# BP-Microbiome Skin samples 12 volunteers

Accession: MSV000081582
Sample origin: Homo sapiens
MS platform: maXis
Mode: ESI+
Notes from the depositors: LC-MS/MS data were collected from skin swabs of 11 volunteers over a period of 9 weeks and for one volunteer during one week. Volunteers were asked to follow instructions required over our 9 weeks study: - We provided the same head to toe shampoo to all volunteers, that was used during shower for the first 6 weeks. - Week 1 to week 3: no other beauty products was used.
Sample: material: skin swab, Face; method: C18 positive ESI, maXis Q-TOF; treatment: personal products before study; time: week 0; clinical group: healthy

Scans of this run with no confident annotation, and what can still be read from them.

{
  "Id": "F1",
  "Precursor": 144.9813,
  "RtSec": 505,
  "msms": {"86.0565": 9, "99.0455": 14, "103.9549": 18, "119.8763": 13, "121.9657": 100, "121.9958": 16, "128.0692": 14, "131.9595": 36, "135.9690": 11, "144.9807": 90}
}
Reads as iron adduct ion (FeC3H7NO2+).

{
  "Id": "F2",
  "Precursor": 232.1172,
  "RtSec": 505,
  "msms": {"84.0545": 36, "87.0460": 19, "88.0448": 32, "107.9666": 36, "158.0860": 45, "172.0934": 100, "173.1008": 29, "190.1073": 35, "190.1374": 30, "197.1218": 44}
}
The ion is C10H18NO5+. This scan alone may not settle the call. Some main peaks are unassigned, so the spectrum may be mixed.

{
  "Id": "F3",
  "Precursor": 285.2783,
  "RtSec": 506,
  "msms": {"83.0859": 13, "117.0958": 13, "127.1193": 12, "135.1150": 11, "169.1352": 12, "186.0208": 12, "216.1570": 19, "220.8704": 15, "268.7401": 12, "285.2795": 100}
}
Best ion formula, uncertain: C18H37O2+.

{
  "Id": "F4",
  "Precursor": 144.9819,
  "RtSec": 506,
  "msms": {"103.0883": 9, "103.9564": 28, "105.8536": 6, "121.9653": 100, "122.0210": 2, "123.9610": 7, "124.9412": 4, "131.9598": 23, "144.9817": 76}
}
Likely inorganic or metal-containing ion.

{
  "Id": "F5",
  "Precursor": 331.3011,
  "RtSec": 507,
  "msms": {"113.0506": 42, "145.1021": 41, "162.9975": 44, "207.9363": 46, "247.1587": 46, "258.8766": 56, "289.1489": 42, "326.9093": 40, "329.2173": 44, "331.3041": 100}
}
Low-mass fragments fit 145.1021 C11H13+. Formula: undetermined. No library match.

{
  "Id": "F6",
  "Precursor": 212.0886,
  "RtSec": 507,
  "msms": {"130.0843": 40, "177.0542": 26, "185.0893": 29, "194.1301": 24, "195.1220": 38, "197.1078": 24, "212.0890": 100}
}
The ion is C8H15NNaO4+. Another ion of the same compound would help confirm this.

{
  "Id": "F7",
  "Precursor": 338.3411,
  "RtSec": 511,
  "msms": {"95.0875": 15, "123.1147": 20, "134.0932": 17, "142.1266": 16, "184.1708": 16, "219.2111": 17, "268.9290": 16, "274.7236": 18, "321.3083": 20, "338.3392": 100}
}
The ion is C22H44NO+. This scan alone may not settle the call. Some main peaks are unassigned, so the spectrum may be mixed.

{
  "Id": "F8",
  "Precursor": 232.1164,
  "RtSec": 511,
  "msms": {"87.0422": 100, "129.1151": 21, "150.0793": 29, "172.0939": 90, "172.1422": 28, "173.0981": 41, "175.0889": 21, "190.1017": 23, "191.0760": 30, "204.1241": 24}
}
The ion is C10H18NO5+. This scan alone may not settle the call. Some main peaks are unassigned, so the spectrum may be mixed.

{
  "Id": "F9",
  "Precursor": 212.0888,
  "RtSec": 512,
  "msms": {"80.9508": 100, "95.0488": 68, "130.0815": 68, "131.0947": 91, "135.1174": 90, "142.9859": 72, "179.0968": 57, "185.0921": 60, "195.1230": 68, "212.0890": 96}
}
Best ion formula, uncertain: C8H15NNaO4+. Another ion of the same compound would help confirm this.

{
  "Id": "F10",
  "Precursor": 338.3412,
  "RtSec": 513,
  "msms": {"97.1010": [6, "C7H13+"], "111.0807": [4, "C7H11O+"], "111.1153": [6, "C8H15+"], "114.0919": [7, "C6H12NO+"], "163.1468": [6, "C12H19+ (C10H25NO lost)"], "212.2035": 7, "303.3030": [10, "C22H39+ (H2O + NH3 lost)"], "304.3081": 5, "321.3131": [21, "C22H41O+ (NH3 lost)"], "338.3419": [100, "C22H44NO+ precursor"]}
}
Probably FA 22:1 amide, C22H43NO, as [M+H]+.

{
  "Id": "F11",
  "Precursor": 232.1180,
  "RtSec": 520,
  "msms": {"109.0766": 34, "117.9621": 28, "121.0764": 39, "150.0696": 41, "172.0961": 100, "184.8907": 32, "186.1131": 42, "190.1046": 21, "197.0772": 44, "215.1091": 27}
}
Best ion formula, uncertain: C10H18NO5+.

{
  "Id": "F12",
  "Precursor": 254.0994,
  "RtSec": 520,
  "msms": {"87.0427": [16, "C4H7O2+ (C6H10NNaO3 lost)"], "151.0721": [4, "C7H12NaO2+ (C3H5NO3 lost)"], "171.9544": 5, "172.0968": [79, "C8H14NO3+ (C2H3NaO2 lost)"], "173.1037": 11, "174.1012": 4, "186.1140": 5, "209.9015": 4, "239.1458": 4, "254.0987": [100, "C10H17NNaO5+ precursor"]}
}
C10H17NNaO5+; most likely C10H17NO5 as [M+Na]+. No structure assigned. Another ion of the same compound would help confirm this.

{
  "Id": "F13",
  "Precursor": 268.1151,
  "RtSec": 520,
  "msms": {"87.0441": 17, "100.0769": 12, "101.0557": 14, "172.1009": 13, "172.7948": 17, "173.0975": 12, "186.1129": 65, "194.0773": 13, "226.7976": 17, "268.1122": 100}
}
Low-mass fragments fit 100.0769 C5H10NO+, 87.0441 C4H7O2+. Formula: undetermined. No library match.

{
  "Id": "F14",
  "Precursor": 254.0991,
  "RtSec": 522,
  "msms": {"87.0425": [25, "C4H7O2+ (C6H10NNaO3 lost)"], "101.0604": [14, "C5H9O2+ (C5H8NNaO3 lost)"], "121.1003": [8, "C9H13+ (CH4NNaO5 lost)"], "128.9525": 8, "158.1234": 8, "172.0961": [84, "C8H14NO3+ (C2H3NaO2 lost)"], "173.0963": 11, "189.9756": 10, "194.0779": [29, "C8H13NNaO3+ (C2H4O2 lost)"], "254.0985": [100, "C10H17NNaO5+ precursor"]}
}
[M+Na]+ of C10H17NO5; best candidate, uncertain: 2-[acetyl(2-acetyloxyethyl)amino]ethyl acetate, CC(=O)OCCN(CCOC(C)=O)C(C)=O.
Chance of each structure for C10H17NO5 [M+Na]+: 2-[acetyl(2-acetyloxyethyl)amino]ethyl acetate, CC(=O)OCCN(CCOC(C)=O)C(C)=O: 59%; not listed: 41%

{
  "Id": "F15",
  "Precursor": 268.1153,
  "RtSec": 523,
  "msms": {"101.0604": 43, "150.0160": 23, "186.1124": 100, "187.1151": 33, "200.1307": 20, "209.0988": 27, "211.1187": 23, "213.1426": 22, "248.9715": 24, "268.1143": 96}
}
The ion is C11H19NNaO5+. This scan alone may not settle the call.

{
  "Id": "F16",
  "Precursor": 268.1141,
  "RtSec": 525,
  "msms": {"80.9490": 9, "87.0441": [12, "C4H7O2+ (C7H12NNaO3 lost)"], "101.0595": [9, "C5H9O2+ (C6H10NNaO3 lost)"], "109.0765": 11, "172.0976": [14, "C8H14NO3+ (C3H5NaO2 lost)"], "173.0960": 15, "186.1105": [69, "C7H17NNaO3+ (C4H2O2 lost)"], "194.0248": 11, "253.1829": 15, "268.1135": [100, "C11H19NNaO5+ precursor"]}
}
C11H19NNaO5+; most likely C11H19NO5 as [M+Na]+. No structure assigned. Class: Carboxylic acids and derivatives. This scan alone may not settle the call.
Chance of each structure for C11H19NO5 [M+Na]+: CCC(=O)OCCN(CCOC(C)=O)C(C)=O (in silico): 9%; 2-[formyl(2-propanoyloxyethyl)amino]ethyl propanoate, CCC(=O)OCCN(C=O)CCOC(=O)CC: 8%; not listed: 83%

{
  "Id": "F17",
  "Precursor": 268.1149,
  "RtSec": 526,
  "msms": {"87.0442": [15, "C4H7O2+ (C7H12NNaO3 lost)"], "157.0803": 15, "159.1124": 15, "171.0745": 15, "172.0949": [24, "C6H15NNaO3+ (C5H4O2 lost)"], "173.0970": 15, "181.9439": 15, "186.1112": 80, "233.1524": 15, "268.1129": [100, "C11H19NNaO5+ precursor"]}
}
C11H19NNaO5+; most likely C11H19NO5 as [M+Na]+. No structure assigned. Class: Carboxylic acids and derivatives. This scan alone may not settle the call.
Chance of each structure for C11H19NO5 [M+Na]+: CCC(=O)OCCN(CCOC(C)=O)C(C)=O (in silico): 10%; 2-[formyl(2-propanoyloxyethyl)amino]ethyl propanoate, CCC(=O)OCCN(C=O)CCOC(=O)CC: 8%; not listed: 82%

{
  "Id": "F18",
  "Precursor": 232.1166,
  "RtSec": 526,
  "msms": {"86.0584": 21, "87.0454": [36, "C4H7O2+ (C6H11NO3 lost)"], "158.0748": 18, "172.0971": [100, "C8H14NO3+ (C2H4O2 lost)"], "173.1008": 15, "180.0557": 18, "184.8919": 14, "192.9022": 14, "213.1165": 14}
}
Best ion formula, uncertain: C10H18NO5+. This scan alone may not settle the call.

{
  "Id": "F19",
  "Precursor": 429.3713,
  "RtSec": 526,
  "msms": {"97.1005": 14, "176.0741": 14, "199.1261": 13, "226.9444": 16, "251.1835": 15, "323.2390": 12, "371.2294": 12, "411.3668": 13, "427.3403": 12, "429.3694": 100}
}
Best ion formula, uncertain: C29H49O2+. This scan alone may not settle the call. Some main peaks are unassigned, so the spectrum may be mixed.

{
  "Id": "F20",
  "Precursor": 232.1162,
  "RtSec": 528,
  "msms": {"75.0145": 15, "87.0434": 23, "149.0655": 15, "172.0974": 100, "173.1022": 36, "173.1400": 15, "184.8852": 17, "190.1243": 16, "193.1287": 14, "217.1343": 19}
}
Best ion formula, uncertain: C10H18NO5+. This scan alone may not settle the call.

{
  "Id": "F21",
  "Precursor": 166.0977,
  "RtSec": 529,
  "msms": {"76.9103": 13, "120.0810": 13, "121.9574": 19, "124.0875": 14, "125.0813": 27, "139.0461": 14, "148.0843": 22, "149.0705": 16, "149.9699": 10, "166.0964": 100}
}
The ion is C8H12N3O+. This scan alone may not settle the call.

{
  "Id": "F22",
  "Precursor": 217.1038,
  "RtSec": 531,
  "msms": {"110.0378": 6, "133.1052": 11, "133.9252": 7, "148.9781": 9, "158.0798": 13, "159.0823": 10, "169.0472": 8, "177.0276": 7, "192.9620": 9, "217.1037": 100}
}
Likely inorganic or metal-containing ion. This scan alone may not settle the call.

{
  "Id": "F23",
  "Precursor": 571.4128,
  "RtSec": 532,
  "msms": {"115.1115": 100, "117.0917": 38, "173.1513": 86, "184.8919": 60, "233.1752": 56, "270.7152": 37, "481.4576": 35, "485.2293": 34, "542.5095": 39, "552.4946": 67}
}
Formula: undetermined. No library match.

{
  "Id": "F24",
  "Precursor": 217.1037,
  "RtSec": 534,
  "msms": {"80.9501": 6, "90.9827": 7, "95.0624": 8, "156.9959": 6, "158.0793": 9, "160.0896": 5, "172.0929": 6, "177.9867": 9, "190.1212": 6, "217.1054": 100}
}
Likely inorganic or metal-containing ion. This scan alone may not settle the call.

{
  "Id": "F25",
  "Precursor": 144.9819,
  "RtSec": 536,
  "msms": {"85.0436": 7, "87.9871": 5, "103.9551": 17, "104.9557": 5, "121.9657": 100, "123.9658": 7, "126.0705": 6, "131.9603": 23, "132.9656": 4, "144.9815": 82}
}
Likely inorganic or metal-containing ion.

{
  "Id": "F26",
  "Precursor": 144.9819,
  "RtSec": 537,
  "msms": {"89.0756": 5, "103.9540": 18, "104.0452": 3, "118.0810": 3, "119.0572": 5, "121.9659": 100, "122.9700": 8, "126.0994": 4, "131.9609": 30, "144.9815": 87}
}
Likely inorganic or metal-containing ion.

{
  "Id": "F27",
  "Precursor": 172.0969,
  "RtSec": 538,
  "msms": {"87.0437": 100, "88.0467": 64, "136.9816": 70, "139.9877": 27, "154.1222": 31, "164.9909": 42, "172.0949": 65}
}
Best ion formula, uncertain: C8H14NO3+.

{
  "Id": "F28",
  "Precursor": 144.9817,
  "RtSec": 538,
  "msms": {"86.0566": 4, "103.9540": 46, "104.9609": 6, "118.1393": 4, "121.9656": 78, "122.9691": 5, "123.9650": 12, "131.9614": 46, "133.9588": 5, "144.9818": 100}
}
Likely inorganic or metal-containing ion.

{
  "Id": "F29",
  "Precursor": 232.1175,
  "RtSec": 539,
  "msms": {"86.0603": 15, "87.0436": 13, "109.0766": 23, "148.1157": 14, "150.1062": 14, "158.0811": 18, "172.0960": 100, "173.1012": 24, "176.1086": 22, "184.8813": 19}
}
Best ion formula, uncertain: C10H18NO5+.

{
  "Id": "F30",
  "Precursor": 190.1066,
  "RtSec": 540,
  "msms": {"87.0437": [40, "C4H7O2+ (C4H9NO2 lost)"], "89.1076": 8, "113.9338": 8, "116.0742": 6, "120.0571": 10, "130.0859": [100, "C6H12NO2+ (C2H4O2 lost)"], "174.0989": 18, "190.1068": [51, "C8H16NO4+ precursor"]}
}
Best ion formula, uncertain: C8H16NO4+. This scan alone may not settle the call.
